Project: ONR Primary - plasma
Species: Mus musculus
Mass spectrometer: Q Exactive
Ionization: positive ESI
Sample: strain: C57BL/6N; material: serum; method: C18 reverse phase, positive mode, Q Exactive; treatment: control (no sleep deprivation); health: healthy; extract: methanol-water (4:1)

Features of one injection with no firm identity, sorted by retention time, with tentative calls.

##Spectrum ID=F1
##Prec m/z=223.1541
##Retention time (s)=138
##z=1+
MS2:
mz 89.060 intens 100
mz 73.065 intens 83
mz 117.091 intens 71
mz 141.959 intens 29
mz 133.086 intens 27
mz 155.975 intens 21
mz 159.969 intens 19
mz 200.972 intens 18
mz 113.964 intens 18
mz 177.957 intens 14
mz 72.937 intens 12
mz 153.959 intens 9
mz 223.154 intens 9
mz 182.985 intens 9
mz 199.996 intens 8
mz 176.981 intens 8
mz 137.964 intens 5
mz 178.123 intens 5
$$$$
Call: Tentatively 3,6,9,12-Tetraoxatetradecan-1-ol, CCOCCOCCOCCOCCO (C10H22O5, [M+H]+). Likely class: Organooxygen compounds. Confidence 0.65.
Peaks:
- 223.154 C10H23O5+ (precursor)
- 117.091 C6H13O2+ (C4H10O3 lost)
- 89.060 C4H9O2+ (C6H14O3 lost)
- 73.065 C4H9O+ (C6H14O4 lost)
Ranked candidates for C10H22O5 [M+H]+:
- 3,6,9,12-Tetraoxatetradecan-1-ol, CCOCCOCCOCCOCCO, p=65%
- not listed, p=35%

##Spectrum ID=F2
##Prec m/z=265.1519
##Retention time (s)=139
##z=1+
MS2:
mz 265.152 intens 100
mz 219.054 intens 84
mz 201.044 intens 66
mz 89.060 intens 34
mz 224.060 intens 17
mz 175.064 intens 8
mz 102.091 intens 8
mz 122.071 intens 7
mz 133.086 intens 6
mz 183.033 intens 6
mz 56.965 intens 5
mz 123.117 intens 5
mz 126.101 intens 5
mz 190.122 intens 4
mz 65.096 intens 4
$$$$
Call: Small ions: 123.117 C9H15+, 102.091 C5H12NO+, 89.060 C4H9O2+. Formula: undetermined. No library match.

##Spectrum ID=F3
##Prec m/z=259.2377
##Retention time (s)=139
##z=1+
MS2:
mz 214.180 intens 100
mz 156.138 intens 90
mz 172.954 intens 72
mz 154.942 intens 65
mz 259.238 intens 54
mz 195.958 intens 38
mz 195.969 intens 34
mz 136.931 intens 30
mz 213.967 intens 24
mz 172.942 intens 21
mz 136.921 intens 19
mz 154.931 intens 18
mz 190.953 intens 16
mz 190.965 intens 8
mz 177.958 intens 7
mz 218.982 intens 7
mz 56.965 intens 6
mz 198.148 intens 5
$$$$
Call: Ion formula probably C14H31N2O2+. Some main peaks are unassigned, so the spectrum may be mixed.

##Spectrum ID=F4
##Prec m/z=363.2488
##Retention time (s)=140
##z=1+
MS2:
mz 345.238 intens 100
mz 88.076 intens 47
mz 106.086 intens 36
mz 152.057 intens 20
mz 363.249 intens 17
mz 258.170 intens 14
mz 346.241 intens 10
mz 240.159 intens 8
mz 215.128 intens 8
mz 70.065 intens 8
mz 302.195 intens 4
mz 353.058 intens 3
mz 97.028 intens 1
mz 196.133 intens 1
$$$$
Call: [M+H]+ of C17H34N2O6; a weak lead is N,N,N',N'-tetrakis(2-hydroxyethyl)nonanediamide, O=C(CCCCCCCC(=O)N(CCO)CCO)N(CCO)CCO or something close to it. Likely class: Fatty Acyls. Confidence 0.51.
Peaks:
- 363.249 C17H35N2O6+ (precursor)
- 345.238 C17H33N2O5+ (H2O lost)
- 258.170 C13H24NO4+ (C4H11NO2 lost)
- 215.128 C11H19O4+ (C6H16N2O2 lost)
- 106.086 C4H12NO2+
- 88.076 C4H10NO+
- 70.065 C4H8N+
Ranked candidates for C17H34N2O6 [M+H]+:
- bis[2-(2-hydroxyethylamino)ethyl] nonanedioate, O=C(CCCCCCCC(=O)OCCNCCO)OCCNCCO, p=29%
- N,N,N',N'-tetrakis(2-hydroxyethyl)nonanediamide, O=C(CCCCCCCC(=O)N(CCO)CCO)N(CCO)CCO, p=23%
- CC(C)(CCC(=O)N(CCO)CCO)CCC(=O)N(CCO)CCO, p=5%
- not listed, p=43%

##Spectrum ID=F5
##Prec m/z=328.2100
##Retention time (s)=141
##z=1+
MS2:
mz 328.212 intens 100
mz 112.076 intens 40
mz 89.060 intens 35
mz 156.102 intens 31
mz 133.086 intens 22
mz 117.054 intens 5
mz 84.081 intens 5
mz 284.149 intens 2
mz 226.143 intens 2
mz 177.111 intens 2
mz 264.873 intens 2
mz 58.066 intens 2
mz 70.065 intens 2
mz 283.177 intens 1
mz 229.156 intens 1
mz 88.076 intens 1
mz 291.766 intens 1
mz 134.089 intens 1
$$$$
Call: Small ions: 156.102 C8H14NO2+, 117.054 C5H9O3+, 112.076 C6H10NO+, 89.060 C4H9O2+, 84.081 C5H10N+. Formula: undetermined. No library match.

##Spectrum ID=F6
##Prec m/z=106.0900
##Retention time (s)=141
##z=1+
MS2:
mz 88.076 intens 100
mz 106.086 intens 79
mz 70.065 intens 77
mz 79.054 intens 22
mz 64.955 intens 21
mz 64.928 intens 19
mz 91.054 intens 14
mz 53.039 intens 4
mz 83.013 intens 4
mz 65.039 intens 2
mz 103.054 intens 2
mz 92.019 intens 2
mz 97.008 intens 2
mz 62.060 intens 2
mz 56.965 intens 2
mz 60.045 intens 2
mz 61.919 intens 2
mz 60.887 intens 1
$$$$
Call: Formula: undetermined. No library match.

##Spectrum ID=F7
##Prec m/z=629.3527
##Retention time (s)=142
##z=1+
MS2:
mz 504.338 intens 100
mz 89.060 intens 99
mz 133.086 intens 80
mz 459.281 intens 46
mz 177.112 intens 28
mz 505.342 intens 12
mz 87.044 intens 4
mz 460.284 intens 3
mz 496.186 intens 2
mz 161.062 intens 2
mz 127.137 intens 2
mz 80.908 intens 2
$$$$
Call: Small ions: 89.060 C4H9O2+. Formula: undetermined. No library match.

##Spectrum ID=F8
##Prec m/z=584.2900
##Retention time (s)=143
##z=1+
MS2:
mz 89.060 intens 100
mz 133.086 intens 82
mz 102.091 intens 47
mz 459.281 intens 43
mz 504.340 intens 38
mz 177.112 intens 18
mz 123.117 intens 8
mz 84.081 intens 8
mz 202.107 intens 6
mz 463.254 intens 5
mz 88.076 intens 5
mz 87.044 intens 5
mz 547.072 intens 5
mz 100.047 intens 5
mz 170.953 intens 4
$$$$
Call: Ranked ion formulas (unconfirmed): C25H46NO14+ 0.61. Assuming C25H46NO14+: assigned ions: 463.254 C22H39O10+, 459.281 C20H43O11+, 202.107 C9H16NO4+, 177.112 C8H17O4+, 123.117 C9H15+, 89.060 C4H9O2+, 87.044 C4H7O2+. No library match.

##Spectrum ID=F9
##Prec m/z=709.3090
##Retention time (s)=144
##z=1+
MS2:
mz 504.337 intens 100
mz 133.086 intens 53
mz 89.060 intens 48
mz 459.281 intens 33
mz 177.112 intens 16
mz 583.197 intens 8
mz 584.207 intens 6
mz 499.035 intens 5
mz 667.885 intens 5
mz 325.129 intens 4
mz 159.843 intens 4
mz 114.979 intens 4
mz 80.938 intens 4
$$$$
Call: Small ions: 89.060 C4H9O2+. Formula: undetermined. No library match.

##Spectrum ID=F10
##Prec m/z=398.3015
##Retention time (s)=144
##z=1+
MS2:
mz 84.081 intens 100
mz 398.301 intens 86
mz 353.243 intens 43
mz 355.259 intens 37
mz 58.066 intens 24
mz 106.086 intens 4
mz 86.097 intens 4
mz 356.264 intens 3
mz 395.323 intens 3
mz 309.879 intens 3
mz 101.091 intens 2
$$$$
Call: Ion formula probably C21H40N3O4+. Confidence 0.57.
Peaks:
- 398.301 C21H40N3O4+ (precursor)
- 355.259 C19H35N2O4+ (C2H5N lost)
- 353.243 C19H33N2O4+ (C2H7N lost)
- 106.086 C4H12NO2+
- 84.081 C5H10N+
- 58.066 C3H8N+

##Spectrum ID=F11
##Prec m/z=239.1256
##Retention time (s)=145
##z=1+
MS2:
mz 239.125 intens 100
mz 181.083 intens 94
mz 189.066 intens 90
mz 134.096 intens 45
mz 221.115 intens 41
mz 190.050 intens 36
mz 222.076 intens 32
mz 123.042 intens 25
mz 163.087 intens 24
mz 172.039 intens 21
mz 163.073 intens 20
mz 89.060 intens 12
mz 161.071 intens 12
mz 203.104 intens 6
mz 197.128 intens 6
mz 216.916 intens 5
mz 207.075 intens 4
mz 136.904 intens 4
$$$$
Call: Ion formula probably C11H20NaO4+. The call may need more than this one scan.

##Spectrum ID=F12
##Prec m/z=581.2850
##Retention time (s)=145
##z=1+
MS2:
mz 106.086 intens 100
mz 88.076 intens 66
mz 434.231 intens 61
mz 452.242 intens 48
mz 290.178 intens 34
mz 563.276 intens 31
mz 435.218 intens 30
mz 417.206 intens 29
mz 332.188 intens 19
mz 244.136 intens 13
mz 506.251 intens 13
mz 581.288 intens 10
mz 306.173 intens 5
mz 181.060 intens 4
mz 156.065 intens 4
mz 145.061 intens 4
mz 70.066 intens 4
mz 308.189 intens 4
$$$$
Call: Ion formula probably C32H41N2O8+. Confidence 0.57.
Peaks:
- 581.288 C32H41N2O8+ (precursor)
- 563.276 C32H39N2O7+ (H2O lost)
- 452.242 C27H34NO5+ (C5H7NO3 lost)
- 435.218 C27H31O5+ (C5H10N2O3 lost)
- 434.231 C27H32NO4+ (C5H9NO4 lost)
- 417.206 C27H29O4+ (C5H12N2O4 lost)
- 332.188 C22H24N2O+•
- 290.178 C20H22N2+•
- 181.060 C8H9N2O3+
- 156.065 C7H10NO3+
- 145.061 C5H9N2O3+
- 106.086 C4H12NO2+
- 88.076 C4H10NO+
- 70.066 C4H8N+

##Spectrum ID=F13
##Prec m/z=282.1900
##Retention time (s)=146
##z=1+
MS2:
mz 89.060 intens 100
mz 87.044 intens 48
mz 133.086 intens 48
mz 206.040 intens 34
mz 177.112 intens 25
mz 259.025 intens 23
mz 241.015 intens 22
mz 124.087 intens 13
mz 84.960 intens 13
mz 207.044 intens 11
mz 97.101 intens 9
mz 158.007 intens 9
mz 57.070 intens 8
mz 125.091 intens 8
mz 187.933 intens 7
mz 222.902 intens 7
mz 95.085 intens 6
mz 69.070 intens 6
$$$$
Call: C12H28NO6+; most likely C12H24O6 as [M+NH4]+. No structure assigned. Confidence 0.82.
Peaks:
- 177.112 C8H17O4+ (C4H11NO2 lost)
- 97.101 C7H13+ (C5H15NO6 lost)
- 95.085 C7H11+ (C5H17NO6 lost)
- 89.060 C4H9O2+ (C8H19NO4 lost)
- 87.044 C4H7O2+ (C8H21NO4 lost)
- 69.070 C5H9+
- 57.070 C4H9+
Ranked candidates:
- 18-Crown-6, C1COCCOCCOCCOCCOCCO1 as [M+NH4]+, p=44%
- NCCOCCOCCOCCOCCOCCO as [M+H]+, p=7%
- not listed, p=49%

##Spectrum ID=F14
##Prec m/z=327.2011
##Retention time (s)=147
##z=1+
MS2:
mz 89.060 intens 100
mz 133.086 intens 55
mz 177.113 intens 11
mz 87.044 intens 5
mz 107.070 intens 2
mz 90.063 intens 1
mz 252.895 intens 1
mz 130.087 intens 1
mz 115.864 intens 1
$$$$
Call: Tentatively heptaethylene glycol, OCCOCCOCCOCCOCCOCCOCCO (C14H30O8, [M+H]+). Likely class: Organooxygen compounds. Confidence 0.65.
Peaks:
- 177.113 C8H17O4+ (C6H14O4 lost)
- 89.060 C4H9O2+
- 87.044 C4H7O2+
Ranked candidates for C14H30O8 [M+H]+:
- heptaethylene glycol, OCCOCCOCCOCCOCCOCCOCCO, p=65%
- not listed, p=35%

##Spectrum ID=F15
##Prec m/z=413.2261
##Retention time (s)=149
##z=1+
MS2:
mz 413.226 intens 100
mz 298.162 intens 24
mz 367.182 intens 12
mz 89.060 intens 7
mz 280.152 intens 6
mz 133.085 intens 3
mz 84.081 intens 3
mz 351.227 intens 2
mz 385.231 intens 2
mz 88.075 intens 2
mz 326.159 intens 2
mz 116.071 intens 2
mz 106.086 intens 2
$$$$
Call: Small ions: 116.071 C5H10NO2+, 106.086 C4H12NO2+, 89.060 C4H9O2+, 88.075 C4H10NO+, 84.081 C5H10N+. Formula: undetermined. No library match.
